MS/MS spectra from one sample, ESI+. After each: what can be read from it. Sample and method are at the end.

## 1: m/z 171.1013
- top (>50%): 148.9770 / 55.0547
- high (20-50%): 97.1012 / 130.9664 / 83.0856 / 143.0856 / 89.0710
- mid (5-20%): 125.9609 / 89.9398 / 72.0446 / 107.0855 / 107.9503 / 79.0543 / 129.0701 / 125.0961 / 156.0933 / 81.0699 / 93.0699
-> Best ion formula, uncertain: C9H15O3+. This spectrum alone may not be enough to confirm it. It comes off at 5.4 min.

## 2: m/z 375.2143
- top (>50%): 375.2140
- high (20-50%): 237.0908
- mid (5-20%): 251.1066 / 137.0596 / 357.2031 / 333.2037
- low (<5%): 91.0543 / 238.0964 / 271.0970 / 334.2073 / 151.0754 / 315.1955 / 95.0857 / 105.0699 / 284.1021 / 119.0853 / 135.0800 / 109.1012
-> Neutral losses: C2H2O to 333.2037. By mass alone: 151.0754 C9H11O2+, 135.0800 C9H11O+, 119.0853 C9H11+, 109.1012 C8H13+, 105.0699 C8H9+, 95.0857 C7H11+, 91.0543 C7H7+. Commonly read as 91.0543 (benzyl or tropylium), though other structures fit. It comes off at 5.3 min.

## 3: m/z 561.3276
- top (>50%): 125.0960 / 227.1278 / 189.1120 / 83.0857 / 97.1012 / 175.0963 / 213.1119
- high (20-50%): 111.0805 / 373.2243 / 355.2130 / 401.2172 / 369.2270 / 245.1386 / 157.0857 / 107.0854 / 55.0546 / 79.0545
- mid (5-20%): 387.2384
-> Best ion formula, uncertain: C28H49O11+. It comes off at 5.3 min.
Peak formulas, by exact mass: m/z 55.0546 C4H7+; m/z 79.0545 C6H7+; m/z 83.0857 C6H11+; m/z 97.1012 C7H13+; m/z 107.0854 C8H11+; m/z 111.0805 C7H11O+; m/z 125.0960 C8H13O+; m/z 157.0857 C8H13O3+; m/z 175.0963 C8H15O4+; m/z 189.1120 C9H17O4+; m/z 213.1119 C11H17O4+; m/z 227.1278 C12H19O4+; m/z 245.1386 C12H21O5+; m/z 369.2270 C20H33O6+ (loss of C8H16O5); m/z 387.2384 C20H35O7+ (loss of C8H14O4); m/z 401.2172 C20H33O8+ (loss of C8H16O3)

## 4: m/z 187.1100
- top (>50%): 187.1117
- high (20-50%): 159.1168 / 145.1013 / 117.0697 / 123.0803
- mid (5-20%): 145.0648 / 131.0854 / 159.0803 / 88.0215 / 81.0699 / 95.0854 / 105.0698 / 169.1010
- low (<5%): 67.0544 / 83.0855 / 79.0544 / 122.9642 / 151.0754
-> By mass alone: 169.1010 C13H13+, 159.1168 C12H15+, 145.1013 C11H13+, 131.0854 C10H11+, 123.0803 C8H11O+, 117.0697 C9H9+, 105.0698 C8H9+, 95.0854 C7H11+, 83.0855 C6H11+, 81.0699 C6H9+, 79.0544 C6H7+, 67.0544 C5H7+. It comes off at 5.4 min.

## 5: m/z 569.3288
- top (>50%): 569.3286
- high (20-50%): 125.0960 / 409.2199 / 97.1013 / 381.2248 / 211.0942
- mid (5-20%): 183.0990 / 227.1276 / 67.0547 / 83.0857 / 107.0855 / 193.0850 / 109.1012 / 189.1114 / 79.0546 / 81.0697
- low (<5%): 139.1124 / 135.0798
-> Best ion formula, uncertain: C28H50NaO10+. It comes off at 5.4 min.
Peak formulas, by exact mass: m/z 67.0547 C5H7+; m/z 79.0546 C6H7+; m/z 81.0697 C6H9+; m/z 83.0857 C6H11+; m/z 97.1013 C7H13+; m/z 107.0855 C8H11+; m/z 109.1012 C8H13+; m/z 125.0960 C8H13O+; m/z 135.0798 C9H11O+; m/z 139.1124 C9H15O+; m/z 183.0990 C8H16NaO3+; m/z 189.1114 C9H17O4+; m/z 193.0850 C11H13O3+; m/z 211.0942 C9H16NaO4+; m/z 227.1276 C12H19O4+; m/z 381.2248 C19H34NaO6+ (loss of C9H16O4); m/z 409.2199 C20H34NaO7+ (loss of C8H16O3); m/z 569.3286 C28H50NaO10+ precursor

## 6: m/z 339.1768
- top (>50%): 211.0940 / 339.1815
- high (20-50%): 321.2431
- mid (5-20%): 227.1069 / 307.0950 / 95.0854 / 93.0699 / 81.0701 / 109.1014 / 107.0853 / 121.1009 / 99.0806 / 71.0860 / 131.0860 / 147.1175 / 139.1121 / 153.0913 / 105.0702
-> By mass alone: 153.0913 C9H13O2+, 139.1121 C9H15O+, 131.0860 C10H11+, 121.1009 C9H13+, 109.1014 C8H13+, 107.0853 C8H11+, 105.0702 C8H9+, 99.0806 C6H11O+, 95.0854 C7H11+, 93.0699 C7H9+, 81.0701 C6H9+, 71.0860 C5H11+. Tentative formulas, best first: C16H28NaO6+ (score 0.10, explains 84%). It comes off at 5.3 min.

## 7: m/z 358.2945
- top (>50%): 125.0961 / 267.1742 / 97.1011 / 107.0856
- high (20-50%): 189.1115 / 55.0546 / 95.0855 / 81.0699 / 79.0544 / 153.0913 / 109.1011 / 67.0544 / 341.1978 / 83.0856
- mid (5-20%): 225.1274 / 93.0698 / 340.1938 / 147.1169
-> Ion C20H40NO4+, likely [M+NH4]+ of C20H36O4; structure open. It comes off at 5.4 min.
Peak formulas, by exact mass: m/z 55.0546 C4H7+; m/z 67.0544 C5H7+; m/z 79.0544 C6H7+; m/z 81.0699 C6H9+; m/z 83.0856 C6H11+; m/z 93.0698 C7H9+; m/z 95.0855 C7H11+; m/z 97.1011 C7H13+; m/z 107.0856 C8H11+; m/z 109.1011 C8H13+; m/z 125.0961 C8H13O+; m/z 147.1169 C11H15+; m/z 153.0913 C9H13O2+; m/z 189.1115 C9H17O4+ (loss of C11H23N)

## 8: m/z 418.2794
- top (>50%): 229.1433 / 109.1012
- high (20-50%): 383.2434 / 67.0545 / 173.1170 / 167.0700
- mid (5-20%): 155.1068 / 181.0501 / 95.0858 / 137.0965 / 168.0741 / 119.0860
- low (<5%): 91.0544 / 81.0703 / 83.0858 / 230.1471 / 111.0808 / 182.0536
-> Best ion formula, uncertain: C21H40NO7+. It comes off at 5.3 min.
Peak formulas, by exact mass: m/z 67.0545 C5H7+; m/z 81.0703 C6H9+; m/z 83.0858 C6H11+; m/z 91.0544 C7H7+; m/z 95.0858 C7H11+; m/z 109.1012 C8H13+; m/z 119.0860 C9H11+; m/z 137.0965 C9H13O+; m/z 155.1068 C9H15O2+; m/z 167.0700 C9H11O3+; m/z 173.1170 C9H17O3+; m/z 181.0501 C9H9O4+; m/z 229.1433 C12H21O4+ (loss of C9H19NO3); m/z 383.2434 C21H35O6+ (loss of H2O + NH3)

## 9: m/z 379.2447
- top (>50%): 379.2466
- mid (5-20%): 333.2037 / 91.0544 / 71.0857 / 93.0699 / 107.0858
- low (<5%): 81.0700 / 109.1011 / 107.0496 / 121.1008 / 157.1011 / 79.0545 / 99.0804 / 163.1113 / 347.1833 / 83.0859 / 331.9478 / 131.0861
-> Best ion formula, uncertain: C20H36NaO5+. This ion alone may not settle the call. It comes off at 5.4 min.
Peak formulas, by exact mass: m/z 71.0857 C5H11+; m/z 79.0545 C6H7+; m/z 81.0700 C6H9+; m/z 83.0859 C6H11+; m/z 91.0544 C7H7+; m/z 93.0699 C7H9+; m/z 99.0804 C6H11O+; m/z 107.0496 C7H7O+; m/z 107.0858 C8H11+; m/z 109.1011 C8H13+; m/z 121.1008 C9H13+; m/z 131.0861 C10H11+; m/z 157.1011 C12H13+; m/z 163.1113 C11H15O+; m/z 333.2037 C18H30NaO4+ (loss of C2H6O); m/z 379.2466 C20H36NaO5+ precursor

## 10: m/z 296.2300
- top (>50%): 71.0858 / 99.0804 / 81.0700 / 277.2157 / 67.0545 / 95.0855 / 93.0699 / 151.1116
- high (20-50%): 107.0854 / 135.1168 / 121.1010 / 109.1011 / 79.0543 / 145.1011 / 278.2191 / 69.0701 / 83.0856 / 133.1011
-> Tentatively the lipid FA 18:3;O (C18H30O3, [M+H]+). What was isolated is the M+1 isotope of that ion. It comes off at 5.3 min.

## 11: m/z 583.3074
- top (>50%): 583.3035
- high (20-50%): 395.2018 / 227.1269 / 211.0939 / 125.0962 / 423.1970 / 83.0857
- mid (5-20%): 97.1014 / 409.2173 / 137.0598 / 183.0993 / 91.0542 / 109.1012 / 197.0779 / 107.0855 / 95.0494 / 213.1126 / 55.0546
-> By mass alone: 137.0598 C8H9O2+, 125.0962 C8H13O+, 109.1012 C8H13+, 107.0855 C8H11+, 97.1014 C7H13+, 95.0494 C6H7O+, 91.0542 C7H7+, 83.0857 C6H11+, 55.0546 C4H7+. Commonly read as 91.0542 (benzyl or tropylium), though other structures fit. It comes off at 5.3 min.

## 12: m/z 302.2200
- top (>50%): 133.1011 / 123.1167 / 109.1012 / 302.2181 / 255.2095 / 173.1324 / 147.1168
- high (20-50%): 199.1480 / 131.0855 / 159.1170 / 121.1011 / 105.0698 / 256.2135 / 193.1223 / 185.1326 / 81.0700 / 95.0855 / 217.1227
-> By mass alone: 147.1168 C11H15+, 133.1011 C10H13+, 123.1167 C9H15+, 121.1011 C9H13+, 109.1012 C8H13+, 105.0698 C8H9+, 95.0855 C7H11+, 81.0700 C6H9+. It comes off at 5.4 min.

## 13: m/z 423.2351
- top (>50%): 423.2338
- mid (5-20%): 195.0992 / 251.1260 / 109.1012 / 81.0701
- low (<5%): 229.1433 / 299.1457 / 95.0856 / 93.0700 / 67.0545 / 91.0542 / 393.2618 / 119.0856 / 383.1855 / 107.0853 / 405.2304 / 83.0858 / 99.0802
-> Ion C21H36NaO7+, likely [M+Na]+ of C21H36O7; structure open. It comes off at 5.3 min.
Peak formulas, by exact mass: m/z 67.0545 C5H7+; m/z 81.0701 C6H9+; m/z 83.0858 C6H11+; m/z 91.0542 C7H7+; m/z 93.0700 C7H9+; m/z 95.0856 C7H11+; m/z 99.0802 C6H11O+; m/z 107.0853 C8H11+; m/z 109.1012 C8H13+; m/z 119.0856 C9H11+; m/z 195.0992 C9H16NaO3+; m/z 229.1433 C12H21O4+ (loss of C9H15NaO3); m/z 251.1260 C12H20NaO4+ (loss of C9H16O3); m/z 299.1457 C13H24NaO6+ (loss of C8H12O); m/z 423.2338 C21H36NaO7+ precursor

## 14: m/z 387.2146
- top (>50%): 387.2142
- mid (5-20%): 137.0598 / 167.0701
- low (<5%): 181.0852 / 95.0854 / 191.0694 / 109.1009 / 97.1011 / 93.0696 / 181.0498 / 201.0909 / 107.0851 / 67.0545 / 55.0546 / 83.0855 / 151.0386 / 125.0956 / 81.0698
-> Ion C21H32NaO5+, likely [M+Na]+ of C21H32O5; structure open. A better scan would help confirm this. It comes off at 5.3 min.
Peak formulas, by exact mass: m/z 55.0546 C4H7+; m/z 67.0545 C5H7+; m/z 81.0698 C6H9+; m/z 83.0855 C6H11+; m/z 93.0696 C7H9+; m/z 95.0854 C7H11+; m/z 97.1011 C7H13+; m/z 107.0851 C8H11+; m/z 109.1009 C8H13+; m/z 125.0956 C8H13O+; m/z 137.0598 C8H9O2+; m/z 151.0386 C8H7O3+; m/z 167.0701 C9H11O3+; m/z 181.0498 C9H9O4+; m/z 181.0852 C10H13O3+; m/z 191.0694 C11H11O3+ (loss of C10H21NaO2); m/z 201.0909 C13H13O2+ (loss of C8H19NaO3); m/z 387.2142 C21H32NaO5+ precursor
Possible structures for C21H32O5 [M+Na]+ (probability): Tetrahydrocortisone, CC12CCC(O)CC1CCC1C2C(=O)CC2(C)C1CCC2(O)C(=O)CO, p=0.31; Tetrahydroaldosterone, CC12CCC(O)CC1CCC1C2C2CC3(C(O)O2)C(C(=O)CO)CCC13, p=0.08; Insignin A, CC(=O)C1COC(O)C2(O)C3CC=C4CC(O)CCC4(C)C3CCC12C, p=0.04; something else, p=0.57

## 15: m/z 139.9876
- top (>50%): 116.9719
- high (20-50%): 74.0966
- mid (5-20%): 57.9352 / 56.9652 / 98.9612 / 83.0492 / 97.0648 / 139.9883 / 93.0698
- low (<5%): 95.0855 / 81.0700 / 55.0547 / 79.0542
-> Reads as inorganic or metal-containing ion. A better scan would help confirm this. It comes off at 5.3 min.

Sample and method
Instrument: Q Exactive
Preparation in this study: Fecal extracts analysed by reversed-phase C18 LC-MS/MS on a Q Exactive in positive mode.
This injection: run type: medium control
Data set: ONR Primary - Rat - fecal
